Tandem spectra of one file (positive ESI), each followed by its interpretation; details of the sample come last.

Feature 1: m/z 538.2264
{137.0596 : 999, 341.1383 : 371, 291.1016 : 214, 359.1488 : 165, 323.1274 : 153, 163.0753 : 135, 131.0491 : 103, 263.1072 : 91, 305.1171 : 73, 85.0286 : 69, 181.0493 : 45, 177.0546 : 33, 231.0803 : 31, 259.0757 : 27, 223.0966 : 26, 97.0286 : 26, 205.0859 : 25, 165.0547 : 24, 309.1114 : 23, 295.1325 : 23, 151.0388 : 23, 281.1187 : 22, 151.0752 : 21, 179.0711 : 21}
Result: Tentatively Matairesinoside, COc1cc(CC2COC(=O)C2Cc2ccc(OC3OC(CO)C(O)C(O)C3O)c(OC)c2)ccc1O or a related isomer (C26H32O11, [M+NH4]+). Class: Lignan glycosides. Observed at 3.2 min.
Peak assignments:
- 359.1488 C20H23O6+
- 341.1383 C20H21O5+
- 291.1016 C19H15O3+
- 263.1072 C18H15O2+
- 181.0493 C9H9O4+
- 163.0753 C10H11O2+
- 137.0596 C8H9O2+
- 131.0491 C9H7O+
- 85.0286 C4H5O2+
Candidates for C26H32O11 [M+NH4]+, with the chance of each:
- Matairesinoside, COc1cc(CC2COC(=O)C2Cc2ccc(OC3OC(CO)C(O)C(O)C3O)c(OC)c2)ccc1O (52%)
- Styraxlignolide d, COc1cc(CC2C(=O)OCC2Cc2ccc(OC3OC(CO)C(O)C(O)C3O)c(OC)c2)ccc1O (8%)
- something else (40%)

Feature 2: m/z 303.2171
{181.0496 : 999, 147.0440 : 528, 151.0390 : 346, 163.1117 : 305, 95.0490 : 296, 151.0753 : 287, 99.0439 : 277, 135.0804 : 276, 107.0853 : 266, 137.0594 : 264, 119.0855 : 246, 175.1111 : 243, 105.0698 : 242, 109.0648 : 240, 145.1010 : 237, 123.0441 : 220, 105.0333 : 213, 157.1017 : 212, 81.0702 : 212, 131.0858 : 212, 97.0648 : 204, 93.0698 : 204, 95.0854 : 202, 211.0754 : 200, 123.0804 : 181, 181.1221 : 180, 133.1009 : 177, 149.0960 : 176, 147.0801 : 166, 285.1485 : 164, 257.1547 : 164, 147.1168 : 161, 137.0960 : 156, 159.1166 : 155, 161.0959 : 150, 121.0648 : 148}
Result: Ion formula probably C16H31O5+. The call may need more than this one scan. Observed at 3.3 min.
Peak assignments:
- 163.1117 C11H15O+
- 161.0959 C11H13O+
- 159.1166 C12H15+
- 157.1017 C12H13+
- 151.0753 C9H11O2+
- 149.0960 C10H13O+
- 147.1168 C11H15+
- 147.0801 C10H11O+
- 145.1010 C11H13+
- 137.0960 C9H13O+
- 137.0594 C8H9O2+
- 133.1009 C10H13+
- 131.0858 C10H11+
- 123.0441 C7H7O2+
- 121.0648 C8H9O+
- 119.0855 C9H11+
- 109.0648 C7H9O+
- 107.0853 C8H11+
- 105.0698 C8H9+
- 105.0333 C7H5O+
- 99.0439 C5H7O2+
- 97.0648 C6H9O+
- 95.0854 C7H11+
- 95.0490 C6H7O+
- 93.0698 C7H9+
- 81.0702 C6H9+

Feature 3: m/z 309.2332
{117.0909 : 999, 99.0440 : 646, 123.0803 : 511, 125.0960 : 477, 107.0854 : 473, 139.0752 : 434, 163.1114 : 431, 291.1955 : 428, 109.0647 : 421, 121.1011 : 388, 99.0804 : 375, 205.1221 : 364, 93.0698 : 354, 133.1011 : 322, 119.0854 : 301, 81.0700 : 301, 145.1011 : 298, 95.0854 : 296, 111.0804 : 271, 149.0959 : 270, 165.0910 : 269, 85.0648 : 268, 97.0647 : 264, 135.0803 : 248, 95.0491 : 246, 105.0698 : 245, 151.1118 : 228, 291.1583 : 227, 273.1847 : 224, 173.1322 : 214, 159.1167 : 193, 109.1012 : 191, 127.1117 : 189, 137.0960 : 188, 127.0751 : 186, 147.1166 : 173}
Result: Small ions: 173.1322 C13H17+, 159.1167 C12H15+, 147.1166 C11H15+, 145.1011 C11H13+, 133.1011 C10H13+, 119.0854 C9H11+, 109.1012 C8H13+, 109.0647 C7H9O+, 107.0854 C8H11+, 105.0698 C8H9+, 99.0804 C6H11O+, 99.0440 C5H7O2+, 97.0647 C6H9O+, 95.0854 C7H11+, 95.0491 C6H7O+, 93.0698 C7H9+, 85.0648 C5H9O+, 81.0700 C6H9+. Observed at 3.3 min.

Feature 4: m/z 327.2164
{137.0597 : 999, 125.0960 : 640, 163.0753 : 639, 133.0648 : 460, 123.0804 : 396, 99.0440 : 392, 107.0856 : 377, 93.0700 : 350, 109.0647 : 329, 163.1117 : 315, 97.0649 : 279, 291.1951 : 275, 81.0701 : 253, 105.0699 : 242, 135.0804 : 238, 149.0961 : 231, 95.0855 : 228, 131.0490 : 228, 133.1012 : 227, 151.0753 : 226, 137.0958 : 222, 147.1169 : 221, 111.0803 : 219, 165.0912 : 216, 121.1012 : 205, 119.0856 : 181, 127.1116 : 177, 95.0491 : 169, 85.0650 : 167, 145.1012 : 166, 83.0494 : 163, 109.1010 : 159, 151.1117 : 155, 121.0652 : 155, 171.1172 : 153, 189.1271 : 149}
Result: Ion C18H31O5+, likely [M+H]+ of C18H30O5; structure open. Observed at 3.3 min.
Peak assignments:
- 291.1951 C18H27O3+
- 171.1172 C13H15+
- 165.0912 C10H13O2+
- 163.1117 C11H15O+
- 163.0753 C10H11O2+
- 151.1117 C10H15O+
- 151.0753 C9H11O2+
- 149.0961 C10H13O+
- 147.1169 C11H15+
- 145.1012 C11H13+
- 137.0958 C9H13O+
- 137.0597 C8H9O2+
- 133.1012 C10H13+
- 133.0648 C9H9O+
- 131.0490 C9H7O+
- 127.1116 C8H15O+
- 121.0652 C8H9O+
- 119.0856 C9H11+
- 111.0803 C7H11O+
- 109.1010 C8H13+
- 109.0647 C7H9O+
- 107.0856 C8H11+
- 105.0699 C8H9+
- 99.0440 C5H7O2+
- 97.0649 C6H9O+
- 95.0855 C7H11+
- 95.0491 C6H7O+
- 93.0700 C7H9+
- 85.0650 C5H9O+
- 83.0494 C5H7O+
- 81.0701 C6H9+

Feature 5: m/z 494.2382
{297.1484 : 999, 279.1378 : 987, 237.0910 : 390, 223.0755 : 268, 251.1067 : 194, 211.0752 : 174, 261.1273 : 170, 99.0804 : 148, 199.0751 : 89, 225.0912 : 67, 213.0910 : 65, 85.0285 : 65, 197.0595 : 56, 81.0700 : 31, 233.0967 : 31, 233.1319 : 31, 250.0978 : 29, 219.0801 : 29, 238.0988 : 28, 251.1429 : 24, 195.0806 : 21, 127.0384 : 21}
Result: Tentatively OCC1OC(OC2CCc3ccc(O)c(c3)-c3cc(ccc3O)CCC(O)C2)C(O)C(O)C1O or a related isomer (C25H32O9, [M+NH4]+). Observed at 3.3 min.
Peak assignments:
- 297.1484 C19H21O3+
- 261.1273 C19H17O+
- 251.1067 C17H15O2+
- 237.0910 C16H13O2+
- 225.0912 C15H13O2+
- 223.0755 C15H11O2+
- 213.0910 C14H13O2+
- 211.0752 C14H11O2+
- 199.0751 C13H11O2+
- 197.0595 C13H9O2+
- 99.0804 C6H11O+
- 85.0285 C4H5O2+
Candidates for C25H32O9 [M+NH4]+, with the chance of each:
- OCC1OC(OC2CCc3ccc(O)c(c3)-c3cc(ccc3O)CCC(O)C2)C(O)C(O)C1O (26%)
- something else (74%)

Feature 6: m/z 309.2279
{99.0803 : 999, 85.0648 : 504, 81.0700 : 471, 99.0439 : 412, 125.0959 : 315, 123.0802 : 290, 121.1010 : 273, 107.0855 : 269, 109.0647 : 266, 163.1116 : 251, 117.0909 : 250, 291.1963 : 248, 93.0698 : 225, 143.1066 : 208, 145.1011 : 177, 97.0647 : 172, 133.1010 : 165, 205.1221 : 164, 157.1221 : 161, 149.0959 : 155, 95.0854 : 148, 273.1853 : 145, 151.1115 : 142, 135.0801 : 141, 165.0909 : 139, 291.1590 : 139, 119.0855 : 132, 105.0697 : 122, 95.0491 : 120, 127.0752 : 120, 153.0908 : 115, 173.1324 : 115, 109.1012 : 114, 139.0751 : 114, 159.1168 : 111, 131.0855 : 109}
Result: Ion formula probably C15H33O6+. Observed at 3.3 min.
Peak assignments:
- 165.0909 C10H13O2+
- 163.1116 C11H15O+
- 159.1168 C12H15+
- 157.1221 C9H17O2+
- 153.0908 C9H13O2+
- 151.1115 C10H15O+
- 149.0959 C10H13O+
- 145.1011 C11H13+
- 143.1066 C8H15O2+
- 139.0751 C8H11O2+
- 133.1010 C10H13+
- 131.0855 C10H11+
- 127.0752 C7H11O2+
- 119.0855 C9H11+
- 117.0909 C6H13O2+
- 109.1012 C8H13+
- 109.0647 C7H9O+
- 107.0855 C8H11+
- 105.0697 C8H9+
- 99.0803 C6H11O+
- 99.0439 C5H7O2+
- 97.0647 C6H9O+
- 95.0854 C7H11+
- 95.0491 C6H7O+
- 93.0698 C7H9+
- 85.0648 C5H9O+
- 81.0700 C6H9+

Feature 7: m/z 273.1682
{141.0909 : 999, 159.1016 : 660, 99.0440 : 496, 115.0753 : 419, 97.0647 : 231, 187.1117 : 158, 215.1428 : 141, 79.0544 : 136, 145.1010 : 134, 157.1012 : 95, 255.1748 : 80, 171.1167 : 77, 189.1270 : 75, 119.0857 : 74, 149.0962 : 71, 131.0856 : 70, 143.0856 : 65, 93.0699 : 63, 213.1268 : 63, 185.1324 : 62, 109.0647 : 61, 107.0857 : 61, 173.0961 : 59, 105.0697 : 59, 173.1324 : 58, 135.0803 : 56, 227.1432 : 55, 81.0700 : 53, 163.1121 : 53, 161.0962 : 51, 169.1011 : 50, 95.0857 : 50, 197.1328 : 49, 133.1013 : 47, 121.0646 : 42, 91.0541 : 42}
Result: Small ions: 173.1324 C13H17+, 171.1167 C13H15+, 169.1011 C13H13+, 159.1016 C8H15O3+, 157.1012 C12H13+, 145.1010 C11H13+, 143.0856 C11H11+, 141.0909 C8H13O2+, 131.0856 C10H11+, 119.0857 C9H11+, 115.0753 C6H11O2+, 109.0647 C7H9O+, 107.0857 C8H11+, 105.0697 C8H9+, 99.0440 C5H7O2+, 97.0647 C6H9O+, 93.0699 C7H9+, 81.0700 C6H9+, 79.0544 C6H7+. Observed at 3.4 min.

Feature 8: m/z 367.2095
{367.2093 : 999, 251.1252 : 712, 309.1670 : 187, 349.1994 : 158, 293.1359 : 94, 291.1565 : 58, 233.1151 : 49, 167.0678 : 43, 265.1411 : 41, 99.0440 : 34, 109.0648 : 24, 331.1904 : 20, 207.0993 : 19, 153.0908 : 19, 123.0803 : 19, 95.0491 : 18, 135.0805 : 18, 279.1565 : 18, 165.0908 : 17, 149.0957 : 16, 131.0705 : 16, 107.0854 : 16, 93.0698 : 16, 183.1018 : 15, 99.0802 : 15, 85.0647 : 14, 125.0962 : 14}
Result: Reads as magnesium adduct ion (MgC16H36O5Cl+). Observed at 3.4 min.

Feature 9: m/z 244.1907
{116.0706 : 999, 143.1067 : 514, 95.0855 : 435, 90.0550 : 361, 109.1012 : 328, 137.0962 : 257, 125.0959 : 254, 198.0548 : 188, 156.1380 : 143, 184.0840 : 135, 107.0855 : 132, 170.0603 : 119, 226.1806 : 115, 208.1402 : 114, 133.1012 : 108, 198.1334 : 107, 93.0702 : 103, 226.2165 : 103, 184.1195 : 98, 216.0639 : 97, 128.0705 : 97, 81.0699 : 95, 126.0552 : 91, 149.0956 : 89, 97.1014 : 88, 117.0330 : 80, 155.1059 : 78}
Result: Ion C13H26NO3+, likely [M+H]+ of C13H25NO3; structure open. Observed at 3.4 min.
Peak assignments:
- 226.1806 C13H24NO2+
- 156.1380 C9H18NO+
- 155.1059 C9H15O2+
- 149.0956 C10H13O+
- 143.1067 C8H15O2+
- 133.1012 C10H13+
- 128.0705 C6H10NO2+
- 126.0552 C6H8NO2+
- 116.0706 C5H10NO2+
- 109.1012 C8H13+
- 107.0855 C8H11+
- 97.1014 C7H13+
- 95.0855 C7H11+
- 93.0702 C7H9+
- 90.0550 C3H8NO2+
- 81.0699 C6H9+
Candidates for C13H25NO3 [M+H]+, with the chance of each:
- Val-C8:0, CCCCCCCC(=O)NC(C(=O)O)C(C)C (6%)
- Ala-C10:0, CCCCCCCCCC(=O)NC(C)C(=O)O (4%)
- something else (90%)

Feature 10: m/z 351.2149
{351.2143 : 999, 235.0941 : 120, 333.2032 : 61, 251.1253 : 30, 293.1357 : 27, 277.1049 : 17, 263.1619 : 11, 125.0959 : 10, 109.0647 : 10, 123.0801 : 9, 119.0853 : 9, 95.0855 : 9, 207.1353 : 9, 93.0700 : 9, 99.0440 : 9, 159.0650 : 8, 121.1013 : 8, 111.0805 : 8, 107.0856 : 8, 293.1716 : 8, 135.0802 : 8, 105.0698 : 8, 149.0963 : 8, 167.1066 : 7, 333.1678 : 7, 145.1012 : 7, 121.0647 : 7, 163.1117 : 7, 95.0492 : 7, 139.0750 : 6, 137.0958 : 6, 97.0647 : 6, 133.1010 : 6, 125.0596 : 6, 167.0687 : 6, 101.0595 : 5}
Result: Ion formula probably C18H32NaO5+. Observed at 3.4 min.
Peak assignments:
- 351.2143 precursor
- 333.2032 C18H30NaO4+
- 293.1716 C15H26NaO4+
- 293.1357 C14H22NaO5+
- 263.1619 C14H24NaO3+
- 251.1253 C12H20NaO4+
- 235.0941 C11H16NaO4+
- 207.1353 C11H20NaO2+
- 167.1066 C10H15O2+
- 167.0687 C7H12NaO3+
- 163.1117 C11H15O+
- 159.0650 C7H11O4+
- 149.0963 C10H13O+
- 145.1012 C11H13+
- 139.0750 C8H11O2+
- 137.0958 C9H13O+
- 133.1010 C10H13+
- 125.0596 C7H9O2+
- 121.0647 C8H9O+
- 119.0853 C9H11+
- 111.0805 C7H11O+
- 109.0647 C7H9O+
- 107.0856 C8H11+
- 105.0698 C8H9+
- 101.0595 C5H9O2+
- 99.0440 C5H7O2+
- 97.0647 C6H9O+
- 95.0855 C7H11+
- 95.0492 C6H7O+
- 93.0700 C7H9+

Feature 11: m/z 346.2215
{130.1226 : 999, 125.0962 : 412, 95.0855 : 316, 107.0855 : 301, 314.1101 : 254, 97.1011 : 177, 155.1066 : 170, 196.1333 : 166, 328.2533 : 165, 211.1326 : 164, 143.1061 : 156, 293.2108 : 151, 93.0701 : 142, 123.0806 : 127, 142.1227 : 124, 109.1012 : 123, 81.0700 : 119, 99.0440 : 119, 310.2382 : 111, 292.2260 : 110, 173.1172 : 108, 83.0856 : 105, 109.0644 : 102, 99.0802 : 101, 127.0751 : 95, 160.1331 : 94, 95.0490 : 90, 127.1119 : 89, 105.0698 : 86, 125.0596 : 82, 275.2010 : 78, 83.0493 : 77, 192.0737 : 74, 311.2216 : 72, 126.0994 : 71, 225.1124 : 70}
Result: Composition C17H32NO6+; not identified further. This scan alone may not settle the call. Observed at 3.4 min.
Peak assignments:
- 211.1326 C12H19O3+
- 196.1333 C11H18NO2+
- 173.1172 C9H17O3+
- 160.1331 C8H18NO2+
- 155.1066 C9H15O2+
- 143.1061 C8H15O2+
- 127.1119 C8H15O+
- 127.0751 C7H11O2+
- 125.0596 C7H9O2+
- 109.1012 C8H13+
- 109.0644 C7H9O+
- 107.0855 C8H11+
- 105.0698 C8H9+
- 99.0802 C6H11O+
- 99.0440 C5H7O2+
- 97.1011 C7H13+
- 95.0855 C7H11+
- 95.0490 C6H7O+
- 93.0701 C7H9+
- 83.0856 C6H11+
- 83.0493 C5H7O+
- 81.0700 C6H9+

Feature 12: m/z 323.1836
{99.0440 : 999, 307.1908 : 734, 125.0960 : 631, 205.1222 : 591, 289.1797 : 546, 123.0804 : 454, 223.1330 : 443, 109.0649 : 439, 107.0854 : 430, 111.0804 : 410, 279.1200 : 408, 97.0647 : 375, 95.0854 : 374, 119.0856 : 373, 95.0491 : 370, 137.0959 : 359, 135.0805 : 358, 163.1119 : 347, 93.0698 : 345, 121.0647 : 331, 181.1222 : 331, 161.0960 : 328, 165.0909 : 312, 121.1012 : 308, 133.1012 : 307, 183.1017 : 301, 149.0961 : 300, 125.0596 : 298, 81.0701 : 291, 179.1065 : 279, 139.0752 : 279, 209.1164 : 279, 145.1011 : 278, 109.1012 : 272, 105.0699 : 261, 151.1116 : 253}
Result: Ion formula probably C18H27O5+. This scan alone may not settle the call. Observed at 3.4 min.
Peak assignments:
- 223.1330 C13H19O3+
- 209.1164 C12H17O3+
- 205.1222 C13H17O2+
- 183.1017 C10H15O3+
- 181.1222 C11H17O2+
- 179.1065 C11H15O2+
- 165.0909 C10H13O2+
- 163.1119 C11H15O+
- 161.0960 C11H13O+
- 151.1116 C10H15O+
- 149.0961 C10H13O+
- 145.1011 C11H13+
- 139.0752 C8H11O2+
- 137.0959 C9H13O+
- 133.1012 C10H13+
- 125.0596 C7H9O2+
- 121.0647 C8H9O+
- 119.0856 C9H11+
- 111.0804 C7H11O+
- 109.1012 C8H13+
- 109.0649 C7H9O+
- 107.0854 C8H11+
- 105.0699 C8H9+
- 99.0440 C5H7O2+
- 97.0647 C6H9O+
- 95.0854 C7H11+
- 95.0491 C6H7O+
- 93.0698 C7H9+
- 81.0701 C6H9+

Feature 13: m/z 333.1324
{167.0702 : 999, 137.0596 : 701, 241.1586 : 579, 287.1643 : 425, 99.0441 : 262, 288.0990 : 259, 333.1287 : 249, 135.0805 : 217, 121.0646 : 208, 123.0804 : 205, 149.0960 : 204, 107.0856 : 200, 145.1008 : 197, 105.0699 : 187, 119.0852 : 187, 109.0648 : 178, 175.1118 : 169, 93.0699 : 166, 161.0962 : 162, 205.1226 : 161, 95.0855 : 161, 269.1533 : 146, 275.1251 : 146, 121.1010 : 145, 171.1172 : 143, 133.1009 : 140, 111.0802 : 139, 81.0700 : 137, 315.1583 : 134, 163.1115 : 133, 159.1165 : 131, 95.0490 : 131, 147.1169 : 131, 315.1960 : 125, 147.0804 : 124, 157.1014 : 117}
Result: Composition C18H21O6+; not identified further. This scan alone may not settle the call. Observed at 3.4 min.
Peak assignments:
- 288.0990 C16H16O5+•
- 205.1226 C13H17O2+
- 175.1118 C12H15O+
- 171.1172 C13H15+
- 167.0702 C9H11O3+
- 163.1115 C11H15O+
- 161.0962 C11H13O+
- 159.1165 C12H15+
- 157.1014 C12H13+
- 149.0960 C10H13O+
- 147.1169 C11H15+
- 147.0804 C10H11O+
- 145.1008 C11H13+
- 137.0596 C8H9O2+
- 133.1009 C10H13+
- 121.0646 C8H9O+
- 119.0852 C9H11+
- 111.0802 C7H11O+
- 109.0648 C7H9O+
- 107.0856 C8H11+
- 105.0699 C8H9+
- 99.0441 C5H7O2+
- 95.0855 C7H11+
- 95.0490 C6H7O+
- 93.0699 C7H9+
- 81.0700 C6H9+

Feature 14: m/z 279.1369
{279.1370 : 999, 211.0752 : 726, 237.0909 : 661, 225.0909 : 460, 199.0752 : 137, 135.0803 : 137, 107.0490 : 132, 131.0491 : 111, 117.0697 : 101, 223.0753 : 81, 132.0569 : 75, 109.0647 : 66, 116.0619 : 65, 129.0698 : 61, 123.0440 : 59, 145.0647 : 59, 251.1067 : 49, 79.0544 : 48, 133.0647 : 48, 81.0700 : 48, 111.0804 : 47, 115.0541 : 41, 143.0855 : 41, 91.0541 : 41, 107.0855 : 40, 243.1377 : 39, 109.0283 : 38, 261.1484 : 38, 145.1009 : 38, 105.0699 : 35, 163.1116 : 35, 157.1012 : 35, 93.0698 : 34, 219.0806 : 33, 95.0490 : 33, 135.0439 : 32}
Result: Tentatively Oc1ccc2cc1Oc1ccc(cc1)CCC=CC=CC2 or a related isomer (C19H18O2, [M+H]+). Observed at 3.4 min.
Peak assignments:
- 279.1370 precursor
- 251.1067 C17H15O2+
- 237.0909 C16H13O2+
- 225.0909 C15H13O2+
- 223.0753 C15H11O2+
- 219.0806 C16H11O+
- 211.0752 C14H11O2+
- 199.0752 C13H11O2+
- 163.1116 C11H15O+
- 157.1012 C12H13+
- 145.1009 C11H13+
- 145.0647 C10H9O+
- 143.0855 C11H11+
- 135.0439 C8H7O2+
- 133.0647 C9H9O+
- 132.0569 C9H8O+•
- 131.0491 C9H7O+
- 129.0698 C10H9+
- 123.0440 C7H7O2+
- 117.0697 C9H9+
- 115.0541 C9H7+
- 111.0804 C7H11O+
- 109.0647 C7H9O+
- 109.0283 C6H5O2+
- 107.0855 C8H11+
- 107.0490 C7H7O+
- 105.0699 C8H9+
- 95.0490 C6H7O+
- 93.0698 C7H9+
- 91.0541 C7H7+
- 81.0700 C6H9+
- 79.0544 C6H7+
Candidates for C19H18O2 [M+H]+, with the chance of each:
- Oc1ccc2cc1Oc1ccc(cc1)CCC=CC=CC2 (41%)
- Oc1ccc2cc1-c1cc(ccc1O)CCC=CC=CC2 (3%)
- something else (56%)

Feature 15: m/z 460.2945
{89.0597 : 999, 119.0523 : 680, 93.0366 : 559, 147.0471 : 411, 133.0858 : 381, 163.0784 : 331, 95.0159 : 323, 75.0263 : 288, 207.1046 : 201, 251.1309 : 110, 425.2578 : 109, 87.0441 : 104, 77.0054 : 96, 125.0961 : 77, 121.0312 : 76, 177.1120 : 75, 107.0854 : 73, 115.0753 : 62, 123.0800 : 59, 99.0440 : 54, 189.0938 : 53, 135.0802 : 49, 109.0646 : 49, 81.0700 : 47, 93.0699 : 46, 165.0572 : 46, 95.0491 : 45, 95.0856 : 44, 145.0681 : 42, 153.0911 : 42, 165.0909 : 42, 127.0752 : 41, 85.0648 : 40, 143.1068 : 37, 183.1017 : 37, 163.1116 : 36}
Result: Precursor loses H2O + NH3 to 425.2578. Small ions: 133.0858 C6H13O3+, 115.0753 C6H11O2+, 107.0854 C8H11+, 99.0440 C5H7O2+, 89.0597 C4H9O2+, 87.0441 C4H7O2+. Observed at 3.5 min.

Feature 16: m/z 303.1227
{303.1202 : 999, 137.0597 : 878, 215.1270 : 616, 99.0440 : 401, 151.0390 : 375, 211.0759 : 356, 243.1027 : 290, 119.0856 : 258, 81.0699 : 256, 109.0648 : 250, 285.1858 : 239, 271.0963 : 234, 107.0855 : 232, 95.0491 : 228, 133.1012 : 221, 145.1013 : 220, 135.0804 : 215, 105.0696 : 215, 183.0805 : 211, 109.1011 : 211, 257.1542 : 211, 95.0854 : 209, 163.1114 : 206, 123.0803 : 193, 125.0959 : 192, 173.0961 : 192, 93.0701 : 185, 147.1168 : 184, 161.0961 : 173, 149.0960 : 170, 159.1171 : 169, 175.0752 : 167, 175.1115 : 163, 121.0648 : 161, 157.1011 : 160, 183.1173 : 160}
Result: Precursor loses CH4O to 271.0963, C2H4O2 to 243.1027. Tentative formulas, best first: C17H19O5+ 0.84. If C17H19O5+: fragment formulas: 271.0963 C16H15O4+, 243.1027 C15H15O3+, 211.0759 C14H11O2+, 183.1173 C14H15+, 183.0805 C13H11O+, 175.1115 C12H15O+, 175.0752 C11H11O2+, 173.0961 C12H13O+, 163.1114 C11H15O+, 161.0961 C11H13O+, 159.1171 C12H15+, 157.1011 C12H13+, 151.0390 C8H7O3+, 149.0960 C10H13O+, 147.1168 C11H15+, 145.1013 C11H13+, 137.0597 C8H9O2+, 133.1012 C10H13+, 121.0648 C8H9O+, 119.0856 C9H11+, 109.1011 C8H13+, 109.0648 C7H9O+, 107.0855 C8H11+, 105.0696 C8H9+, 99.0440 C5H7O2+, 95.0854 C7H11+, 95.0491 C6H7O+, 93.0701 C7H9+, 81.0699 C6H9+. Observed at 3.5 min.

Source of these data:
Study organism: Homo sapiens
Acquired on: Q Exactive
Material: surface swab
Extract: ethanol
Setting: house
Dataset: Homechem LCMS data
Keywords: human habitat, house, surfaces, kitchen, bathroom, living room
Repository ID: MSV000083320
